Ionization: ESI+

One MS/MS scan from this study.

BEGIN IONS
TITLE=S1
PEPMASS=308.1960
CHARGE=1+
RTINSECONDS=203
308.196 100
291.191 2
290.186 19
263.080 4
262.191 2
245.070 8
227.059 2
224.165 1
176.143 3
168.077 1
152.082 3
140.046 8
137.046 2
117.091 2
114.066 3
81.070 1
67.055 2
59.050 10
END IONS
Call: Ion C16H26N3O3+, likely [M+H]+ of C16H25N3O3; structure open. Estimated probability 0.79.
Annotated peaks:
- 59.050 C3H7O+
- 67.055 C5H7+
- 81.070 C6H9+
- 114.066 C4H8N3O+
- 117.091 C6H13O2+
- 140.046 C5H6N3O2+
- 152.082 C7H10N3O+
- 168.077 C7H10N3O2+
- 176.143 C12H18N+
- 224.165 C13H22NO2+ loss of C3H4N2O
- 262.191 C15H24N3O+ loss of CH2O2
- 290.186 C16H24N3O2+ loss of H2O
- 308.196 precursor
